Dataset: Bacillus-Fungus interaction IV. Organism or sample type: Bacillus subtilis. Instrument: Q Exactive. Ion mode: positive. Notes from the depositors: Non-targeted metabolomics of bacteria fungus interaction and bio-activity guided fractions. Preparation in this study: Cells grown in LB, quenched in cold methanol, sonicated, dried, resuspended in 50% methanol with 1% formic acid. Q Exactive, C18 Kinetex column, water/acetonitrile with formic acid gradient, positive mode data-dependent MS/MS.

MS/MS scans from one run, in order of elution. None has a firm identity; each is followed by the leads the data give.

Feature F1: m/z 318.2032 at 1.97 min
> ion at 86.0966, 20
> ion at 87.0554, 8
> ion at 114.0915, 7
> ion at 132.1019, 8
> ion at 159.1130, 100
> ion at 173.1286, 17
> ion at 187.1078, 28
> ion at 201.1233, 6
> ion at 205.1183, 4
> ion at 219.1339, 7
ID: Likely formula C14H27N3O5 ([M+H]+, ion C14H28N3O5+).
Peaks: 86.0966 C5H12N+; 87.0554 C3H7N2O+; 114.0915 C6H12NO+; 132.1019 C6H14NO2+ loss of C8H14N2O3; 159.1130 C7H15N2O2+ loss of C7H13NO3; 173.1286 C8H17N2O2+ loss of C6H11NO3; 187.1078 C8H15N2O3+ loss of C6H13NO2; 201.1233 C9H17N2O3+ loss of C5H11NO2; 205.1183 C8H17N2O4+ loss of C6H11NO; 219.1339 C9H19N2O4+ loss of C5H9NO
Possible structures for C14H27N3O5 [M+H]+ (probability): 25% Ser-Val-Leu, CC(C)CC(NC(=O)C(NC(=O)C(N)CO)C(C)C)C(=O)O; 12% Ser-Val-Ile, CCC(C)C(NC(=O)C(NC(=O)C(N)CO)C(C)C)C(=O)O; 63% other

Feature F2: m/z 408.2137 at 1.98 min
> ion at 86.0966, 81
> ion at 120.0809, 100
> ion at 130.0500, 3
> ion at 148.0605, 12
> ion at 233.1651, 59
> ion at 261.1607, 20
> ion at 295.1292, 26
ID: Likely formula C20H29N3O6 ([M+H]+, ion C20H30N3O6+). Likely class: Polypeptides.
Peaks: 86.0966 C5H12N+; 120.0809 C8H10N+; 148.0605 C5H10NO4+; 233.1651 C14H21N2O+ loss of C6H9NO5; 261.1607 C15H21N2O2+ loss of C5H9NO4; 295.1292 C14H19N2O5+ loss of C6H11NO
Possible structures for C20H29N3O6 [M+H]+ (probability): 28% Leu-Phe-Glu, CC(C)CC(N)C(=O)NC(Cc1ccccc1)C(=O)NC(CCC(=O)O)C(=O)O; 17% Ile-Phe-Glu, CCC(C)C(N)C(=O)NC(Cc1ccccc1)C(=O)NC(CCC(=O)O)C(=O)O; 55% other

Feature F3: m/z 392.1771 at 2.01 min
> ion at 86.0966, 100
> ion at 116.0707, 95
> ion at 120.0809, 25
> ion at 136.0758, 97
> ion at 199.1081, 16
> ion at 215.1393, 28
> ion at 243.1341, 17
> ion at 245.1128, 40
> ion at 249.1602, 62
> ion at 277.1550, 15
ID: Fragments with one fitting formula: 136.0758 C8H10NO+, 120.0809 C8H10N+, 116.0707 C5H10NO2+, 86.0966 C5H12N+. Commonly read as 136.0758 (tyrosine immonium), 120.0809 (phenylalanine immonium), 86.0966 (leucine or isoleucine immonium), though other structures fit.

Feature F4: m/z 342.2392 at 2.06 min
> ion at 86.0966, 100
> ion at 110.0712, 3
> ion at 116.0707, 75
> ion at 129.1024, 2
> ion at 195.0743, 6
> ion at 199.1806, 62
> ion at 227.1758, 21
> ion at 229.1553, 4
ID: Tentatively Ile-Ile-Pro, CCC(C)C(N)C(=O)NC(C(=O)N1CCCC1C(=O)O)C(C)CC or a related isomer (C17H31N3O4, [M+H]+). Likely class: Carboxylic acids and derivatives.
Peaks: 86.0966 C5H12N+; 116.0707 C5H10NO2+; 199.1806 C11H23N2O+ loss of C6H9NO3; 227.1758 C12H23N2O2+ loss of C5H9NO2
Possible structures for C17H31N3O4 [M+H]+ (probability): 13% Ile-Ile-Pro, CCC(C)C(N)C(=O)NC(C(=O)N1CCCC1C(=O)O)C(C)CC; 8% Ile-Leu-Pro, CCC(C)C(N)C(=O)NC(CC(C)C)C(=O)N1CCCC1C(=O)O; 5% Leu-Ile-Pro, CCC(C)C(NC(=O)C(N)CC(C)C)C(=O)N1CCCC1C(=O)O; 5% Leu-Leu-Pro, CC(C)CC(N)C(=O)NC(CC(C)C)C(=O)N1CCCC1C(=O)O; 69% other

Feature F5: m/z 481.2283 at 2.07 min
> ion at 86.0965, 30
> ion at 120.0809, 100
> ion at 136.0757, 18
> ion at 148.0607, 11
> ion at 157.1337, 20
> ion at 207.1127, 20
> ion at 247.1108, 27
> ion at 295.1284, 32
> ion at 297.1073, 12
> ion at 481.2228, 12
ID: Likely formula C22H32N4O8 ([M+H]+, ion C22H33N4O8+). Likely class: Polypeptides. A better scan would help confirm this.
Peaks: 86.0965 C5H12N+; 120.0809 C8H10N+; 136.0757 C8H10NO+; 148.0607 C5H10NO4+; 157.1337 C8H17N2O+; 207.1127 C11H15N2O2+; 295.1284 C14H19N2O5+ loss of C8H14N2O3; 297.1073 C13H17N2O6+ loss of C9H16N2O2

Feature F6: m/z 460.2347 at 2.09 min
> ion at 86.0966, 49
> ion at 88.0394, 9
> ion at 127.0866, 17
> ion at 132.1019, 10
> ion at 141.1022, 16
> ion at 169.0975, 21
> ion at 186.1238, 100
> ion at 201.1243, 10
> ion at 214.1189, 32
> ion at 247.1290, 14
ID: Fragments with one fitting formula: 169.0975 C8H13N2O2+, 88.0394 C3H6NO2+, 86.0966 C5H12N+. Commonly read as 86.0966 (leucine or isoleucine immonium), though other structures fit.

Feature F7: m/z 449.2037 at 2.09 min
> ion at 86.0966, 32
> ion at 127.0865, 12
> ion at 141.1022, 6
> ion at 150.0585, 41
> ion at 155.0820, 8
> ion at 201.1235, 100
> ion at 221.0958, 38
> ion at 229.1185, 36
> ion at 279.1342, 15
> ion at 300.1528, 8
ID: Fragments with one fitting formula: 155.0820 C7H11N2O2+, 86.0966 C5H12N+. Commonly read as 86.0966 (leucine or isoleucine immonium), though other structures fit.

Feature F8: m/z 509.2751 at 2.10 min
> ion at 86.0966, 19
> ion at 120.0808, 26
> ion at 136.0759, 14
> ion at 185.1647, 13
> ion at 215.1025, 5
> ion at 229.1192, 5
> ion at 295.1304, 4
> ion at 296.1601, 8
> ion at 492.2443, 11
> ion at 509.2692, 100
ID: Fragments with one fitting formula: 136.0759 C8H10NO+, 120.0808 C8H10N+, 86.0966 C5H12N+. Commonly read as 136.0759 (tyrosine immonium), 120.0808 (phenylalanine immonium), 86.0966 (leucine or isoleucine immonium), though other structures fit.
